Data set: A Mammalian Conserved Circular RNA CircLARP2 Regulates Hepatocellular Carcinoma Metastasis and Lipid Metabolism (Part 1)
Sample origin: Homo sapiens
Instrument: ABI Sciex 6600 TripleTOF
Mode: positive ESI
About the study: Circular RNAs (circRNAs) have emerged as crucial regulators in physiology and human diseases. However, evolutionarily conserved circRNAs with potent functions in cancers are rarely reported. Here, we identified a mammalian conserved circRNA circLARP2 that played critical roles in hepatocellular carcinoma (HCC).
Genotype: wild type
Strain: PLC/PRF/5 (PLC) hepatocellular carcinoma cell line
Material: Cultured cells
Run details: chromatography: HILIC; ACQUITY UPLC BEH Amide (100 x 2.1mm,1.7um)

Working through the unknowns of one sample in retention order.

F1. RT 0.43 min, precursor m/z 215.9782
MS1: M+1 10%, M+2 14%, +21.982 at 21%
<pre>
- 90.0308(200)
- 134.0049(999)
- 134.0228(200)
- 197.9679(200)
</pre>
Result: Assigned ions: 197.9679 C7H4NO2S2+, 134.0228 C7H4NO2+, 134.0049 C7H4NS+. Tentatively 2-Benzothiazolesulfonic acid, O=S(=O)(O)c1nc2ccccc2s1 (C7H5NO3S2, [M+H]+). Class: Benzothiazoles. (p = 0.58).
Structure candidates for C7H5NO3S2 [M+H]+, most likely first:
  2-Benzothiazolesulfonic acid, O=S(=O)(O)c1nc2ccccc2s1 0.58
  not listed 0.42

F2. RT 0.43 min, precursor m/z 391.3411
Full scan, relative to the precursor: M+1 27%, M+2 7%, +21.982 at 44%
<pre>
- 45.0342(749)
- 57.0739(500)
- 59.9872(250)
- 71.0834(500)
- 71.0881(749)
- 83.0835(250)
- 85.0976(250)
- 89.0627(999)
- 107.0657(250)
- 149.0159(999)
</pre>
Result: Best ion formula, uncertain: C22H47O5+. This scan alone may not settle the call. Some main peaks are unassigned, so the spectrum may be mixed.

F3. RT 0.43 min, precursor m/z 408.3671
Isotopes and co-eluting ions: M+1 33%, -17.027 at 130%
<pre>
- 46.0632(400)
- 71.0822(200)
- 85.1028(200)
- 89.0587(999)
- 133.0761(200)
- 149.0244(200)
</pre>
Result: Best ion formula, uncertain: C22H50NO5+. Another ion of the same compound would help confirm this.

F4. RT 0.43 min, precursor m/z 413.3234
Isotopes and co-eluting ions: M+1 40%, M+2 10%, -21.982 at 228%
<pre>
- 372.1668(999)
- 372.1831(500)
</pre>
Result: Best ion formula, uncertain: C22H46NaO5+. Another ion of the same compound would help confirm this.

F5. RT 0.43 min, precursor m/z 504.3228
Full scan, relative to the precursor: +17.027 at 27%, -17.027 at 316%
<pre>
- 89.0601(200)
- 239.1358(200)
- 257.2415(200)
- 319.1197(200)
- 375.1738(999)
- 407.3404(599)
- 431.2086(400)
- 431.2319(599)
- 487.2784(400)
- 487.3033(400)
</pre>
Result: Assigned ions: 431.2319 C25H36O4P+, 375.1738 C21H28O4P+. Tentatively CC(C)(C)c1cc2c(c(C(C)(C)C)c1)OP(=O)(O)Oc1c(cc(C(C)(C)C)cc1C(C)(C)C)C2 (C29H43O4P, [M+NH4]+).

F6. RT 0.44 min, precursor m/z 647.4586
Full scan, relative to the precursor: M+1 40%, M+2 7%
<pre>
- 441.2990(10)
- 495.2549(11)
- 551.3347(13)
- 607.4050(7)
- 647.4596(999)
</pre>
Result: Best ion formula, uncertain: C42H64O3P+.

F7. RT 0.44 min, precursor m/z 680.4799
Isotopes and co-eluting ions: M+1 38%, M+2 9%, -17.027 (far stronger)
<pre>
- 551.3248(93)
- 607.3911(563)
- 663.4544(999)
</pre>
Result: Fragments: 663.4544 C42H64O4P+, 607.3911 C38H56O4P+, 551.3248 C34H48O4P+. [M+NH4]+ of C42H63O4P, probably Tris(2,4-di-tert-butylphenyl)phosphate, CC(C)(C)c1ccc(OP(=O)(Oc2ccc(C(C)(C)C)cc2C(C)(C)C)Oc2ccc(C(C)(C)C)cc2C(C)(C)C)c(C(C)(C)C)c1. (p = 0.73).
Structure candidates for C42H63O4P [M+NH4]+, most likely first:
  Tris(2,4-di-tert-butylphenyl)phosphate, CC(C)(C)c1ccc(OP(=O)(Oc2ccc(C(C)(C)C)cc2C(C)(C)C)Oc2ccc(C(C)(C)C)cc2C(C)(C)C)c(C(C)(C)C)c1 0.73
  tris(3,5-ditert-butylphenyl) phosphate, CC(C)(C)c1cc(OP(=O)(Oc2cc(C(C)(C)C)cc(C(C)(C)C)c2)Oc2cc(C(C)(C)C)cc(C(C)(C)C)c2)cc(C(C)(C)C)c1 0.04
  not listed 0.23

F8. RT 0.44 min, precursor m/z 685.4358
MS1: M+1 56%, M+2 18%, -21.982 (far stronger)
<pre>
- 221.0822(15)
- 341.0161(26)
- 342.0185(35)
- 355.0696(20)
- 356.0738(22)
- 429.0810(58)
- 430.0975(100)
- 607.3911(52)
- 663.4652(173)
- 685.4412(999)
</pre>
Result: Composition C42H63NaO4P+; not identified further. Another ion of the same compound would help confirm this.

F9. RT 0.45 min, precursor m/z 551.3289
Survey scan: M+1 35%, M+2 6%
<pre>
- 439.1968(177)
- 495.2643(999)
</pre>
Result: Ion C34H48O4P+, likely [M+H]+ of C34H47O4P; structure open. (p = 0.75).
Structure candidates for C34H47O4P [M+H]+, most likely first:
  bis(2,4-ditert-butylphenyl) phenyl phosphate, CC(C)(C)c1ccc(OP(=O)(Oc2ccccc2)Oc2ccc(C(C)(C)C)cc2C(C)(C)C)c(C(C)(C)C)c1 0.28
  CC(C)(C)c1ccc(OP(=O)(Oc2ccc(C(C)(C)C)cc2)Oc2ccc(C(C)(C)C)cc2C(C)(C)C)cc1 (in silico) 0.03
  not listed 0.69

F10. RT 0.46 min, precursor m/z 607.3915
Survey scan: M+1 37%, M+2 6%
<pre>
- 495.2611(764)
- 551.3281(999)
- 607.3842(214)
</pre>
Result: Ion C38H56O4P+, likely [M+H]+ of C38H55O4P; structure open. This scan alone may not settle the call. (p = 0.81).
Structure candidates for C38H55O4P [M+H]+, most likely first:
  CC(C)(C)c1ccc(OP(=O)(Oc2ccc(C(C)(C)C)cc2C(C)(C)C)Oc2ccc(C(C)(C)C)cc2C(C)(C)C)cc1 (in silico) 0.12
  not listed 0.88

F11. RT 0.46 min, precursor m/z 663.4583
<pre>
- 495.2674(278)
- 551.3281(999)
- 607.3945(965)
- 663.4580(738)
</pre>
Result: Peaks explained: 607.3945 C38H56O4P+, 551.3281 C34H48O4P+, 495.2674 C30H40O4P+. [M+H]+ of C42H63O4P; a weak lead is Tris(2,4-di-tert-butylphenyl)phosphate, CC(C)(C)c1ccc(OP(=O)(Oc2ccc(C(C)(C)C)cc2C(C)(C)C)Oc2ccc(C(C)(C)C)cc2C(C)(C)C)c(C(C)(C)C)c1 or something close to it. Class: Organic phosphoric acids and derivatives. (p = 0.64).
Structure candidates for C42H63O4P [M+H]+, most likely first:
  Tris(2,4-di-tert-butylphenyl)phosphate, CC(C)(C)c1ccc(OP(=O)(Oc2ccc(C(C)(C)C)cc2C(C)(C)C)Oc2ccc(C(C)(C)C)cc2C(C)(C)C)c(C(C)(C)C)c1 0.30
  tris(3,4-ditert-butylphenyl) phosphate, CC(C)(C)c1ccc(OP(=O)(Oc2ccc(C(C)(C)C)c(C(C)(C)C)c2)Oc2ccc(C(C)(C)C)c(C(C)(C)C)c2)cc1C(C)(C)C 0.06
  tris(3,5-ditert-butylphenyl) phosphate, CC(C)(C)c1cc(OP(=O)(Oc2cc(C(C)(C)C)cc(C(C)(C)C)c2)Oc2cc(C(C)(C)C)cc(C(C)(C)C)c2)cc(C(C)(C)C)c1 0.05
  tris(2,6-ditert-butylphenyl) phosphate, CC(C)(C)c1cccc(C(C)(C)C)c1OP(=O)(Oc1c(C(C)(C)C)cccc1C(C)(C)C)Oc1c(C(C)(C)C)cccc1C(C)(C)C 0.05
  tris(2,5-ditert-butylphenyl) phosphate, CC(C)(C)c1ccc(C(C)(C)C)c(OP(=O)(Oc2cc(C(C)(C)C)ccc2C(C)(C)C)Oc2cc(C(C)(C)C)ccc2C(C)(C)C)c1 0.04
  not listed 0.50

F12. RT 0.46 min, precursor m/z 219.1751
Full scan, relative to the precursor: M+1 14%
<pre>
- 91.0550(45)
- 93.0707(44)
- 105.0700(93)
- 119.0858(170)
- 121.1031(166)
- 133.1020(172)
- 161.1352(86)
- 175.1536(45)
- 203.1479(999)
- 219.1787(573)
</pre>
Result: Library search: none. Formula: undetermined. Fragments with one fitting formula: 133.1020 C10H13+, 119.0858 C9H11+, 105.0700 C8H9+.

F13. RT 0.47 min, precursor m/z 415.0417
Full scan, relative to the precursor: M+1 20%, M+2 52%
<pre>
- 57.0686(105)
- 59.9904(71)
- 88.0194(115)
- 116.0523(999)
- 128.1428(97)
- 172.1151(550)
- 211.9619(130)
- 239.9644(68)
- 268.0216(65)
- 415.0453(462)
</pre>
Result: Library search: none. Formula: undetermined. Losses from the precursor: C8H13NO5 to 211.9619. Fragments with one fitting formula: 128.1428 C8H18N+, 57.0686 C4H9+.

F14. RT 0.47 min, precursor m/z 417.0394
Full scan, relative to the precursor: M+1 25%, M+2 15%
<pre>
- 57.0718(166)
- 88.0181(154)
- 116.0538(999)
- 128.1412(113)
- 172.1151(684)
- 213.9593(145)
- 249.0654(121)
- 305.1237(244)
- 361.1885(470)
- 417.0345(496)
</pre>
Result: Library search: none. Formula: undetermined. Losses from the precursor: C8H13NO5 to 213.9593.

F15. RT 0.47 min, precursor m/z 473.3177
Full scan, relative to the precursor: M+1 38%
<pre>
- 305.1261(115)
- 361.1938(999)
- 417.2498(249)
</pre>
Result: Best ion formula, uncertain: C29H46O3P+. Class: Benzene and substituted derivatives. (p = 0.72).
Structure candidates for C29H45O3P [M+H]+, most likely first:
  CC(C)(C)c1ccc(OP(C)(=O)Oc2ccc(C(C)(C)C)cc2C(C)(C)C)c(C(C)(C)C)c1 0.30
  bis(2,4-ditert-butylphenyl) methyl phosphite, COP(Oc1ccc(C(C)(C)C)cc1C(C)(C)C)Oc1ccc(C(C)(C)C)cc1C(C)(C)C 0.11
  Cc1cc(C(C)(C)C)c(OP(O)Oc2ccc(C(C)(C)C)cc2C(C)(C)C)c(C(C)(C)C)c1 0.04
  Cc1cc(C(C)(C)C)cc(C(C)(C)C)c1OP(O)Oc1ccc(C(C)(C)C)cc1C(C)(C)C 0.03
  not listed 0.52

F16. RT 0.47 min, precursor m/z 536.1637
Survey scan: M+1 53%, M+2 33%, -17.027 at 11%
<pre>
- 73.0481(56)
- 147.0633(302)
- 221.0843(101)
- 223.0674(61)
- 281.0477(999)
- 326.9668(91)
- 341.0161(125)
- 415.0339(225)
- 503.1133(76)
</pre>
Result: Reads as siloxane background ion. (p = 0.95)

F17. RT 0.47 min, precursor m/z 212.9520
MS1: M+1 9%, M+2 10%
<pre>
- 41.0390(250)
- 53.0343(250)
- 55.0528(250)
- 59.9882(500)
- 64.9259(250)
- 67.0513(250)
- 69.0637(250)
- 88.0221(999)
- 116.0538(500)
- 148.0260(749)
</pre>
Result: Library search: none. Formula: undetermined.

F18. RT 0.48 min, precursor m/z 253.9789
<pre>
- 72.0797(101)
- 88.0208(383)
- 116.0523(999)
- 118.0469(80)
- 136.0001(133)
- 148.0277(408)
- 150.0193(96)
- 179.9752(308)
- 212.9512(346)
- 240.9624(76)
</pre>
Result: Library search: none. Tentative formulas, best first: C8H10Cl2NO2S+ (53% of fragment height).

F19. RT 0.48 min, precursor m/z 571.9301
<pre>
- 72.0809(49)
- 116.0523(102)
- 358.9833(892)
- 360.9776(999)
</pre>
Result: Reads as inorganic or metal-containing ion. (p = 0.80)

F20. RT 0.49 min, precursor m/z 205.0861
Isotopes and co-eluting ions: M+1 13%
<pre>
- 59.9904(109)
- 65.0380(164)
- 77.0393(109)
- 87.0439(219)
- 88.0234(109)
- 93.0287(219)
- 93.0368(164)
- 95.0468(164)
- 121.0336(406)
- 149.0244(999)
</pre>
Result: Main product ions: 149.0244 C8H5O3+, 87.0439 C4H7O2+. Best ion formula, uncertain: C12H13O3+. (p = 0.66).
Structure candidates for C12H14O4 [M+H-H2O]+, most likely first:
  Monobutyl phthalate, CCCCOC(=O)c1ccccc1C(=O)O 0.26
  not listed 0.74

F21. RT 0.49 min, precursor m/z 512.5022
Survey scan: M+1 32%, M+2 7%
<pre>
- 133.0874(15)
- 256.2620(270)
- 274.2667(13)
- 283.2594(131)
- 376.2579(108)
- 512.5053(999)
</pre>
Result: Composition C32H66NO3+; not identified further. This scan alone may not settle the call. (p = 0.97)

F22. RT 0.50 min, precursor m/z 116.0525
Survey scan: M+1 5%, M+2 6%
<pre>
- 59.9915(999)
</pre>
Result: Best ion formula, uncertain: C5H10NS+. (p = 0.73).
Structure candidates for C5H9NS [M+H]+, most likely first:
  Butyl isothiocyanate, CCCCN=C=S 0.14
  2-isothiocyanatobutane, CCC(C)N=C=S 0.12
  3-methylbut-3-enethioamide, C=C(C)CC(N)=S 0.05
  Isobutyl isothiocyanate, CC(C)CN=C=S 0.04
  not listed 0.65

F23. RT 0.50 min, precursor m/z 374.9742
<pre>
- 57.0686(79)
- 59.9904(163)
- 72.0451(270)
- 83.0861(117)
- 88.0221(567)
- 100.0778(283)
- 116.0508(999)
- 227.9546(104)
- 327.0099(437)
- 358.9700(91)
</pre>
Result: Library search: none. Formula: undetermined. Fragments with one fitting formula: 83.0861 C6H11+, 72.0451 C3H6NO+, 57.0686 C4H9+.

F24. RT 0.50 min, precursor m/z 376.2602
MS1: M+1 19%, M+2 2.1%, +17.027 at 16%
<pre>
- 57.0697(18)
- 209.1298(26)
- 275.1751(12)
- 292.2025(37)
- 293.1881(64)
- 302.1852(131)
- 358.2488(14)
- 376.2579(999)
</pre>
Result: Peaks explained: 358.2488 C21H32N3O2+, 302.1852 C17H24N3O2+, 292.2025 C16H26N3O2+, 275.1751 C16H23N2O2+, 209.1298 C11H17N2O2+, 57.0697 C4H9+. [M+H]+ of C21H33N3O3, probably CC(C)(C)C(=O)Nc1cc(NC(=O)C(C)(C)C)cc(NC(=O)C(C)(C)C)c1. Class: Benzene and substituted derivatives. (p = 0.76).
Structure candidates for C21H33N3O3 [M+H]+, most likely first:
  CC(C)(C)C(=O)Nc1cc(NC(=O)C(C)(C)C)cc(NC(=O)C(C)(C)C)c1 0.76
  not listed 0.24

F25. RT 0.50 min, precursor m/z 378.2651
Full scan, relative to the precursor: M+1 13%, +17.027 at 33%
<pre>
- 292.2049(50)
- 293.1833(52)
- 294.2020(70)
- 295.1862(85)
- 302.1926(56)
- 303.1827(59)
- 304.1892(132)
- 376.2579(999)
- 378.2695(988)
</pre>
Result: Tentatively CC(C)(C)C(=O)Nc1cc(NC(=O)C(C)(C)C)cc(NC(=O)C(C)(C)C)c1 (C21H33N3O3, [M+H]+). The selected precursor is its M+2 isotope peak. (p = 0.54)

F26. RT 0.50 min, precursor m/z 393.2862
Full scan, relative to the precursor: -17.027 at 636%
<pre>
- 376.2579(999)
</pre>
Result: Tentatively CC(C)(C)C(=O)Nc1cc(NC(=O)C(C)(C)C)cc(NC(=O)C(C)(C)C)c1 (C21H33N3O3, [M+NH4]+). (p = 0.60).
Structure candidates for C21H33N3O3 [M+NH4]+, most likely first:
  CC(C)(C)C(=O)Nc1cc(NC(=O)C(C)(C)C)cc(NC(=O)C(C)(C)C)c1 0.60
  not listed 0.40

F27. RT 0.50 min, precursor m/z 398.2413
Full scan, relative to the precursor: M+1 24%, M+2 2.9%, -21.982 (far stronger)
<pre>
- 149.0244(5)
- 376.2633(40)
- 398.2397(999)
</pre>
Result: Best ion formula, uncertain: C21H33N3NaO3+. Another ion of the same compound would help confirm this.

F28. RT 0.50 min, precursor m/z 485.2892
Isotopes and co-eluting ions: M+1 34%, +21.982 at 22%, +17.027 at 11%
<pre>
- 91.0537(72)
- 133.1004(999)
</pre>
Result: Peaks explained: 133.1004 C10H13+, 91.0537 C7H7+. [M+H]+ of C29H40O6, probably CCCc1ccc(C2OC(C(O)CO)C3OC(c4ccc(CCC)cc4)OC(CCC)C3O2)cc1. (p = 0.86).
Structure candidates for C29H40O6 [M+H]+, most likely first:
  CCCc1ccc(C2OC(C(O)CO)C3OC(c4ccc(CCC)cc4)OC(CCC)C3O2)cc1 0.86
  not listed 0.14

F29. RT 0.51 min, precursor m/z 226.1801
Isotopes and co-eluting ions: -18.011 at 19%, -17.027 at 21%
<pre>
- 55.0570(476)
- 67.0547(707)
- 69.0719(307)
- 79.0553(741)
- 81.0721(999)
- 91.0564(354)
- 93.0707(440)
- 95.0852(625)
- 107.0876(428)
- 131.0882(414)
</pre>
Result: Composition C13H24NO2+; not identified further. Another ion of the same compound would help confirm this. Some main peaks are unassigned, so the spectrum may be mixed.

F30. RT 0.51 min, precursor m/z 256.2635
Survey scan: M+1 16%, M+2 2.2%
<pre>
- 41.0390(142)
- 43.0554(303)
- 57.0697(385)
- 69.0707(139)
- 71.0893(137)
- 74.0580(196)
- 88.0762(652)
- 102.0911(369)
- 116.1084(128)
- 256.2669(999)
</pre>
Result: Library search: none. Tentative formulas, best first: C16H34NO+ (65% of fragment height). The first would be C16H33NO as [M+H]+. Fragments with one fitting formula: 88.0762 C4H10NO+, 69.0707 C5H9+, 57.0697 C4H9+, 43.0554 C3H7+, 41.0390 C3H5+.
